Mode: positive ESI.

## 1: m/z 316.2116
- Major (30-100%): 130.087 [C6H12NO2+ (C10H18O3 lost)] / 112.076 [C6H10NO+] / 84.081 [C5H10N+]
- Moderate (10-30%): 123.042 / 101.062 [C5H9O2+]
- Minor (0-10%): 145.065 [C10H9O+ (C6H21NO4 lost)] / 131.088 / 123.080 [C8H11O+ (C8H19NO4 lost)] / 86.097 [C5H12N+] / 85.085
-> Tentative composition C16H30NO5+. Confidence 0.51. It comes off at 3.2 min.

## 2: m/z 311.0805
- Major (30-100%): 156.077 [C6H10N3O2+ (C6H5NO2S lost)] / 156.011 [C6H6NO2S+ (C6H9N3O2 lost)] / 108.045 [C6H6NO+]
- Moderate (10-30%): 311.080 [precursor] / 245.103 [C12H13N4O2+ (H2O2S lost)] / 154.061 [C6H8N3O2+ (C6H7NO2S lost)] / 92.050 [C6H6N+]
- Minor (0-10%): 218.023 / 173.059 / 157.080
-> [M+H]+ of C12H14N4O4S, probably Sulfadimethoxine, COc1cc(NS(=O)(=O)c2ccc(N)cc2)nc(OC)n1. Confidence 0.79. It comes off at 3.9 min.
Possible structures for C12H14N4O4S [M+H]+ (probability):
Sulfadimethoxine, COc1cc(NS(=O)(=O)c2ccc(N)cc2)nc(OC)n1 0.79
sulphamoprine, COc1cc(OC)nc(NS(=O)(=O)c2ccc(N)cc2)n1 0.09
Sulfadoxine, COc1ncnc(NS(=O)(=O)c2ccc(N)cc2)c1OC 0.05
none of these 0.07

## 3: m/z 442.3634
- Major (30-100%): 442.364 [precursor] / 425.338 [C24H45N2O4+ (NH3 lost)] / 298.237 [C17H32NO3+ (C7H16N2O lost)]
- Moderate (10-30%): 426.344 / 299.242 / 253.086 / 128.107 [C7H14NO+]
- Minor (0-10%): 280.227 / 185.167 [C10H21N2O+] / 145.066 [C10H9O+]
-> Likely formula C24H47N3O4 ([M+H]+, ion C24H48N3O4+). Class: Fatty Acyls. Confidence 0.82. It comes off at 4.4 min.

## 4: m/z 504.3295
- Major (30-100%): 504.330 [precursor]
- Moderate (10-30%): 386.266
- Minor (0-10%): 502.307 / 405.282 / 404.277 [C24H38NO4+ (C5H8O2 lost)] / 387.271 / 369.265 [C21H37O5+ (C8H9NO lost)] / 368.255 / 275.124 / 123.082 [C8H11O+]
-> Tentative composition C29H46NO6+. Confidence 0.69. It comes off at 4.8 min.

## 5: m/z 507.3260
- Major (30-100%): 507.333 [precursor]
- Minor (0-10%): 505.354 / 505.303 / 504.411 / 421.223 [C21H34NaO7+ (C6H14 lost)] / 295.119 [C13H20NaO6+] / 197.085 / 193.082 / 123.042 / 121.063 [C6H10NaO+]
-> Tentative composition C27H48NaO7+. This ion alone may not settle the call. Confidence 0.51. It comes off at 7.0 min.

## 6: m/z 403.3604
- Major (30-100%): 385.351 [C27H45O+ (H2O lost)] / 161.134 [C12H17+] / 147.118 [C11H15+] / 121.103 [C9H13+]
- Moderate (10-30%): 215.181 [C16H23+ (C11H24O2 lost)] / 149.133 [C11H17+] / 135.118 [C10H15+] / 107.087 [C8H11+] / 95.087 [C7H11+] / 81.071 [C6H9+]
-> Tentative composition C27H47O2+. Class: Steroids and steroid derivatives. Confidence 0.88. It comes off at 7.2 min.
Possible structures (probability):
CC(CO)CCCC(C)C1CCC2C3CC(O)C4CC(O)CCC4(C)C3CCC12C as [M+H-H2O]+ 0.07
26-hydroxycholesterol, CC(CO)CCCC(C)C1CCC2C3CC=C4CC(O)CCC4(C)C3CCC12C as [M+H]+ 0.07
25-Hydroxycholesterol, CC(CCCC(C)(C)O)C1CCC2C3CC=C4CC(O)CCC4(C)C3CCC12C as [M+H]+ 0.04
CC(CO)CCCC(C)C1CC(O)C2C3CCC4CC(O)CCC4(C)C3CCC12C as [M+H-H2O]+ 0.04
CC(CO)CCCC(C)C1CCC2C3CCC4CC(O)CCC4(C)C3CC(O)C12C as [M+H-H2O]+ (in silico) 0.03
none of these 0.75

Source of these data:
Organism: Ceratotherium simum simum
MS platform: maXis
Study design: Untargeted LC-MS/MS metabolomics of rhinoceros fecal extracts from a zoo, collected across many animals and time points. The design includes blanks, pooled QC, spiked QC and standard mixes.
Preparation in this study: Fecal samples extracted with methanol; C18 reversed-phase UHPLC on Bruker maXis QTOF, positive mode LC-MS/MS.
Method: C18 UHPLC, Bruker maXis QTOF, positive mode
Material: feces
Extract: methanol
Study: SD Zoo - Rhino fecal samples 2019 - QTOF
